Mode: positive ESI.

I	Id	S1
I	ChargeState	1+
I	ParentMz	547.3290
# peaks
83.086   6 (C6H11+)
180.102   4 (C10H14NO2+)
255.149   97 (C16H19N2O+)
256.153   18
271.144   5 (C16H19N2O2+)
362.223   4 (C23H28N3O+)
422.244   100 (C25H32N3O3+)
423.247   26
547.328   21 (C32H43N4O4+ precursor)
$$$$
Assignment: Likely formula C32H42N4O4 ([M+H]+, ion C32H43N4O4+). Likely class: Tetrapyrroles and derivatives. Observed at 4.2 min.

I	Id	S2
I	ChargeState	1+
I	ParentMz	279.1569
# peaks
67.055   4 (C5H7+)
69.070   2 (C5H9+)
79.054   2 (C6H7+)
80.948   3
81.070   6 (C6H9+)
95.086   5 (C7H11+)
107.086   2 (C8H11+)
109.101   4 (C8H13+)
121.101   3 (C9H13+)
123.080   3 (C8H11O+)
123.117   2 (C9H15+)
133.102   2 (C10H13+)
135.117   2 (C10H15+)
137.133   2 (C10H17+)
149.024   3
219.057   6
263.164   2
279.157   100 (C14H24NaO4+ precursor)
$$$$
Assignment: Ion formula C14H24NaO4+; adduct and structure open. Another ion of the same compound would help confirm this. Observed at 4.3 min.

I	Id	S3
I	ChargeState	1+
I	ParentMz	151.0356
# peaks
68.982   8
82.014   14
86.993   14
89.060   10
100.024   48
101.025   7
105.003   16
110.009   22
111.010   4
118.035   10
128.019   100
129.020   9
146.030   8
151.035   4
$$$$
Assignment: Likely magnesium adduct ion: MgC5H7N2O2+. Observed at 4.2 min.

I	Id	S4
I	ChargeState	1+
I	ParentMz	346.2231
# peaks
79.055   15 (C6H7+)
81.070   34 (C6H9+)
93.070   21 (C7H9+)
95.086   40 (C7H11+)
97.065   33 (C6H9O+)
107.086   20 (C8H11+)
109.101   20 (C8H13+)
121.101   16 (C9H13+)
123.081   100 (C8H11O+)
125.097   22 (C8H13O+)
141.091   82 (C8H13O2+)
151.076   15 (C9H11O2+)
183.102   28 (C10H15O3+)
249.185   17 (C16H25O2+ (loss of CH7NO4))
275.200   16
293.211   20
311.186   17 (C17H27O5+ (loss of H2O + NH3))
329.196   17 (C17H29O6+ (loss of NH3))
$$$$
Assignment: Likely formula C17H28O6 ([M+NH4]+, ion C17H32NO6+). Observed at 4.0 min.

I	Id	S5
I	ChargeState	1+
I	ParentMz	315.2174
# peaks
81.070   26 (C6H9+)
93.070   24 (C7H9+)
95.085   18 (C7H11+)
97.065   12 (C6H9O+)
105.034   18 (C7H5O+)
105.070   11 (C8H9+)
107.086   10 (C8H11+)
109.065   10 (C7H9O+)
109.101   17 (C8H13+)
111.081   17 (C7H11O+)
121.101   13 (C9H13+)
123.081   17 (C8H11O+)
123.117   10 (C9H15+)
149.060   100 (C9H9O2+)
150.063   11
190.123   10
251.201   12 (C16H27O2+ (loss of CH2O2 + H2O))
279.196   16 (C17H27O3+ (loss of 2 H2O))
$$$$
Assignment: Tentative composition C17H31O5+. Observed at 4.3 min.

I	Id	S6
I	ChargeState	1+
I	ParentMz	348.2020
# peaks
113.060   79 (C6H9O2+)
114.063   5
121.029   20 (C7H5O2+)
149.060   69 (C9H9O2+)
150.063   7
165.055   100 (C9H9O3+)
166.058   11
$$$$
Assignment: Tentative composition C16H30NO7+. Observed at 4.3 min.
Candidates for C16H26O7 [M+NH4]+, with the chance of each: Tetraethylene glycol dimethacrylate, C=C(C)C(=O)OCCOCCOCCOCCOC(=O)C(=C)C: 0.43; not listed: 0.57

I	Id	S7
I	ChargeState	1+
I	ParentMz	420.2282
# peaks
130.065   29 (C9H8N+)
166.086   57 (C9H12NO2+)
180.102   19 (C10H14NO2+)
291.170   13 (C16H23N2O3+)
295.144   100 (C18H19N2O2+)
296.148   21
303.170   7 (C17H23N2O3+)
$$$$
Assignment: Likely formula C25H29N3O3 ([M+H]+, ion C25H30N3O3+). Observed at 4.2 min.

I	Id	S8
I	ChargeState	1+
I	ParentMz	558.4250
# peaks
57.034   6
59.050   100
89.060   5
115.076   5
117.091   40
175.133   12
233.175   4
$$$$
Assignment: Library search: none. No confident formula. By mass alone: 117.091 C6H13O2+, 59.050 C3H7O+, 57.034 C3H5O+. Observed at 4.2 min.

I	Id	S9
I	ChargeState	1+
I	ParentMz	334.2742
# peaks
55.055   1 (C4H7+)
57.070   1 (C4H9+)
69.070   2 (C5H9+)
80.050   23 (C5H6N+)
81.070   1 (C6H9+)
83.086   2 (C6H11+)
95.085   1 (C7H11+)
97.065   1 (C6H9O+)
97.101   1 (C7H13+)
105.070   9 (C8H9+)
107.086   1 (C8H11+)
109.101   1 (C8H13+)
115.075   1 (C6H11O2+)
121.101   1 (C9H13+)
125.096   1 (C8H13O+)
143.107   1 (C8H15O2+)
175.097   2
334.274   100 (C21H36NO2+ precursor)
$$$$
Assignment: [M]+ of C21H36NO2; a weak lead is 16-pyridin-1-ium-1-ylhexadecanoic acid, O=C(O)CCCCCCCCCCCCCCC[n+]1ccccc1 or something close to it. Observed at 4.3 min.
Candidates for C21H36NO2 [M]+, with the chance of each: 16-pyridin-1-ium-1-ylhexadecanoic acid, O=C(O)CCCCCCCCCCCCCCC[n+]1ccccc1: 0.67; not listed: 0.33

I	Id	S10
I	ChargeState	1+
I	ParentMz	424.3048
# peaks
67.055   25 (C5H7+)
81.070   38 (C6H9+)
95.086   28 (C7H11+)
114.092   98
115.087   41
131.118   71
145.101   32 (C11H13+)
157.097   43
245.154   23
257.190   50
335.237   22 (C24H31O+ (loss of H11NO4))
353.248   100 (C24H33O2+ (loss of H9NO3))
354.251   30
371.258   80 (C24H35O3+ (loss of 2 H2O + NH3))
372.261   23
389.269   28 (C24H37O4+ (loss of H2O + NH3))
405.311   51
406.315   29
$$$$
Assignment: Tentative composition C24H42NO5+. A better scan would help confirm this. Observed at 4.2 min.

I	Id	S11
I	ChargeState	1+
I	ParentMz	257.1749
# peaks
81.070   17 (C6H9+)
83.086   13 (C6H11+)
93.070   17 (C7H9+)
95.086   33 (C7H11+)
107.086   13 (C8H11+)
109.101   16 (C8H13+)
119.086   34 (C9H11+)
121.101   15 (C9H13+)
123.081   18 (C8H11O+)
133.101   22 (C10H13+)
137.096   22 (C9H13O+)
175.148   67 (C13H19+ (loss of CH6O4))
185.133   17 (C14H17+ (loss of H8O4))
193.159   36 (C13H21O+ (loss of CH2O2 + H2O))
203.143   19 (C14H19O+ (loss of 3 H2O))
221.154   30 (C14H21O2+ (loss of 2 H2O))
239.164   21 (C14H23O3+ (loss of H2O))
257.175   100 (C14H25O4+ precursor)
$$$$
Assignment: A weak lead: FA 14:2;O2, C14H24O4, [M+H]+. Observed at 4.3 min.

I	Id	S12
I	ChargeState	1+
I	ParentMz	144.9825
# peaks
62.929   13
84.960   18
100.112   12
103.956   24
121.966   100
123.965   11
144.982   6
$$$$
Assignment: Likely inorganic or metal-containing ion. Observed at 4.0 min.

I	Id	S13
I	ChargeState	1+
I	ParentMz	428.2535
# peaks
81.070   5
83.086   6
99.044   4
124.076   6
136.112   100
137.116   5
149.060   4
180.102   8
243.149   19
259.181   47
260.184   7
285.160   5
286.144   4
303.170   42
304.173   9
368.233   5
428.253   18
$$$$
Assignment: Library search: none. No confident formula. By mass alone: 136.112 C9H14N+, 124.076 C7H10NO+, 83.086 C6H11+, 81.070 C6H9+. Observed at 4.0 min.

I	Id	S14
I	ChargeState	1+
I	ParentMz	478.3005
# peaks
59.050   100 (C3H7O+)
81.070   26 (C6H9+)
83.049   24 (C5H7O+)
95.086   22 (C7H11+)
99.081   20 (C6H11O+)
107.086   19 (C8H11+)
109.101   25 (C8H13+)
121.101   16 (C9H13+)
125.097   20 (C8H13O+)
130.065   42
144.081   41
149.096   61 (C10H13O+)
168.102   20 (C9H14NO2+)
172.076   32 (C11H10NO+)
175.112   22 (C12H15O+)
186.092   35 (C12H12NO+)
189.128   38 (C13H17O+)
190.087   39 (C11H12NO2+)
$$$$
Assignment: Tentative composition C23H44NO9+. A better scan would help confirm this. Observed at 4.1 min.

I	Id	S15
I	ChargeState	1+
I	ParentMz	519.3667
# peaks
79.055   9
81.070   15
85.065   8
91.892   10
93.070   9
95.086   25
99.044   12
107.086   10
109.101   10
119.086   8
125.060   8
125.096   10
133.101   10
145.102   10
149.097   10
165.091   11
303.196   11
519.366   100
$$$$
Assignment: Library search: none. Candidate ion formulas, none certain: C31H51O6+ 0.27. By mass alone: 149.097 C10H13O+, 145.102 C11H13+, 133.101 C10H13+, 125.096 C8H13O+, 125.060 C7H9O2+, 119.086 C9H11+, 109.101 C8H13+, 107.086 C8H11+, 99.044 C5H7O2+, 95.086 C7H11+, 93.070 C7H9+, 85.065 C5H9O+, 81.070 C6H9+, 79.055 C6H7+. Observed at 4.3 min.

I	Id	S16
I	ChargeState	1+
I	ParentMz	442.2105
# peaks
69.070   20 (C5H9+)
81.070   51 (C6H9+)
83.086   23 (C6H11+)
93.070   23 (C7H9+)
95.086   45 (C7H11+)
99.080   27 (C6H11O+)
107.086   31 (C8H11+)
109.101   30 (C8H13+)
133.101   29 (C10H13+)
145.101   20 (C11H13+)
149.060   66 (C9H9O2+)
149.096   100 (C10H13O+)
150.091   39 (C9H12NO+)
165.091   20 (C10H13O2+)
180.102   24 (C10H14NO2+)
189.128   34 (C13H17O+)
353.248   21
442.209   20 (C25H29N3NaO3+ precursor)
$$$$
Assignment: Likely formula C25H29N3O3 ([M+Na]+, ion C25H29N3NaO3+). A better scan would help confirm this. Observed at 4.2 min.

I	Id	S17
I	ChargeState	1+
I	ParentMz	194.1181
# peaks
58.066   14 (C3H8N+)
73.029   5 (C3H5O2+)
81.070   4 (C6H9+)
82.065   6 (C5H8N+)
89.060   27
93.070   8 (C7H9+)
94.065   6 (C6H8N+)
95.085   4 (C7H11+ (loss of C4H5NO2))
107.086   5 (C8H11+ (loss of C3H5NO2))
130.017   7
133.086   5
135.044   44 (C8H7O2+ (loss of C3H9N))
135.117   20 (C10H15+ (loss of CHNO2))
137.097   4 (C9H13O+ (loss of C2H3NO))
138.055   18 (C7H8NO2+ (loss of C4H8))
148.112   10 (C10H14N+ (loss of CH2O2))
149.962   4
194.118   100 (C11H16NO2+ precursor)
$$$$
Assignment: Likely formula C11H15NO2 ([M+H]+, ion C11H16NO2+). Observed at 4.2 min.

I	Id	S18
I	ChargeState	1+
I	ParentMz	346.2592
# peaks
67.055   37 (C5H7+)
81.070   61 (C6H9+)
83.086   33 (C6H11+)
93.070   41 (C7H9+)
95.086   65 (C7H11+)
99.080   32 (C6H11O+)
109.101   49 (C8H13+)
121.101   41 (C9H13+)
125.097   32 (C8H13O+)
139.112   52 (C9H15O+)
157.122   52 (C9H17O2+)
173.117   44 (C9H17O3+)
193.123   53
211.133   100
275.200   55 (C18H27O2+ (loss of H9NO3))
293.211   99 (C18H29O3+ (loss of 2 H2O + NH3))
295.228   40
311.222   42 (C18H31O4+ (loss of H2O + NH3))
$$$$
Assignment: Likely formula C18H32O5 ([M+NH4]+, ion C18H36NO5+). Observed at 4.2 min.

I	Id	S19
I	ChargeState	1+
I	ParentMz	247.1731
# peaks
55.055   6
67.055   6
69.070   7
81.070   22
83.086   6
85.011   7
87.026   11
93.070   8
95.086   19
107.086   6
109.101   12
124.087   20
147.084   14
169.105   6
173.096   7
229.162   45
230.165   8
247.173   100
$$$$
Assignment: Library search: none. No confident formula. Losses from the precursor: H2O to 229.162. By mass alone: 83.086 C6H11+, 69.070 C5H9+, 55.055 C4H7+. Observed at 4.0 min.

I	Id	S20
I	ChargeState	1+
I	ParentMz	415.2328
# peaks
55.055   25 (C4H7+)
67.055   19 (C5H7+)
81.070   29 (C6H9+)
83.086   19 (C6H11+)
93.070   23 (C7H9+)
95.086   27 (C7H11+)
97.101   74 (C7H13+)
99.044   54 (C5H7O2+)
107.086   43 (C8H11+)
109.102   21 (C8H13+)
125.096   100 (C8H13O+)
127.076   19 (C7H11O2+)
149.097   27 (C10H13O+)
153.091   18 (C9H13O2+)
189.113   51 (C9H17O4+)
227.128   53 (C12H19O4+)
230.122   27
415.234   26 (C21H35O8+ precursor)
$$$$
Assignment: Ion formula C21H35O8+; adduct and structure open. A better scan would help confirm this. Observed at 4.1 min.

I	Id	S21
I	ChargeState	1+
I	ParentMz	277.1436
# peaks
57.070   17 (C4H9+)
67.055   11 (C5H7+)
81.070   28 (C6H9+)
95.086   15 (C7H11+)
129.070   17 (C10H9+)
145.065   22 (C10H9O+)
157.049   12 (C7H9O4+)
157.065   16 (C11H9O+)
167.086   16 (C13H11+)
171.138   88
185.133   17 (C14H17+ (loss of C2H4O4))
195.117   76 (C15H15+ (loss of CH6O4))
213.128   75 (C15H17O+ (loss of CH2O2 + H2O))
214.131   12
219.057   11
223.112   16 (C16H15O+ (loss of 3 H2O))
259.133   15 (C16H19O3+ (loss of H2O))
277.144   100 (C16H21O4+ precursor)
$$$$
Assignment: Ion formula C16H21O4+; adduct and structure open. Observed at 4.3 min.

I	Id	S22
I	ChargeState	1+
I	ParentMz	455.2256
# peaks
81.070   11 (C6H9+)
95.049   7 (C6H7O+)
97.101   7 (C7H13+)
107.086   11 (C8H11+)
119.086   7 (C9H11+)
121.102   6 (C9H13+)
123.081   8 (C8H11O+)
125.096   15 (C8H13O+)
133.102   7 (C10H13+)
135.081   9 (C9H11O+)
149.096   16 (C10H13O+)
165.091   7 (C10H13O2+)
189.113   6 (C9H17O4+)
189.128   7 (C13H17O+)
211.094   37 (C9H16NaO4+)
267.121   21 (C12H20NaO5+)
330.133   13
455.226   100 (C21H36NaO9+ precursor)
$$$$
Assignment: Tentative composition C21H36NaO9+. Observed at 4.0 min.

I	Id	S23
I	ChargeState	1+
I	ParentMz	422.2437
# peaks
81.070   5 (C6H9+)
95.086   7 (C7H11+)
107.086   5 (C8H11+)
108.081   8 (C7H10N+)
109.101   6 (C8H13+)
130.065   100 (C9H8N+)
131.069   9
133.101   5 (C10H13+)
146.093   5 (C5H12N3O2+)
149.096   5 (C10H13O+)
150.092   5 (C9H12NO+)
168.102   41 (C9H14NO2+)
180.102   27 (C10H14NO2+)
257.190   4 (C18H25O+)
293.186   25 (C16H25N2O3+)
294.190   6
385.310   5
405.311   5
$$$$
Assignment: Likely formula C25H31N3O3 ([M+H]+, ion C25H32N3O3+). Observed at 4.3 min.

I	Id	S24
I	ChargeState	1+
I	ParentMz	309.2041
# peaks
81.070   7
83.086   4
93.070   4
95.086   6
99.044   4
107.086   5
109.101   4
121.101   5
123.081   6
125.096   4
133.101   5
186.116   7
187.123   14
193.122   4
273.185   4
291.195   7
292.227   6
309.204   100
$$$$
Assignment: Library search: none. No confident formula. Losses from the precursor: H2O to 291.195. By mass alone: 125.096 C8H13O+, 109.101 C8H13+, 107.086 C8H11+, 99.044 C5H7O2+, 95.086 C7H11+, 93.070 C7H9+, 83.086 C6H11+, 81.070 C6H9+. Observed at 4.3 min.

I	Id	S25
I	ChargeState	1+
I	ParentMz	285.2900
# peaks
79.054   4 (C6H7+)
81.070   9 (C6H9+)
83.086   5 (C6H11+)
86.097   4 (C5H12N+)
95.086   10 (C7H11+)
107.086   5 (C8H11+)
109.101   7 (C8H13+)
111.081   5 (C7H11O+)
113.060   16
121.101   6 (C9H13+)
123.117   4 (C9H15+)
133.102   6 (C10H13+)
155.107   5
203.180   4
240.232   100 (C15H30NO+ (loss of C2H7N))
241.235   16
285.290   63 (C17H37N2O+ precursor)
$$$$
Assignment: Likely formula C17H36N2O ([M+H]+, ion C17H37N2O+). A better scan would help confirm this. Observed at 4.3 min.
Candidates for C17H36N2O [M+H]+, with the chance of each: N-[3-(Dimethylamino)propyl]dodecanamide, CCCCCCCCCCCC(=O)NCCCN(C)C: 0.09; N-[2-(dimethylamino)ethyl]tridecanamide, CCCCCCCCCCCCC(=O)NCCN(C)C: 0.04; not listed: 0.87

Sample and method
Organism or sample type: Homo sapiens
Acquired on: Q Exactive
Study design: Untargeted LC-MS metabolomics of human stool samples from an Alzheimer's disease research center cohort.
Sample metadata: material: stool
Dataset: U19 Stanford ADRC Samples
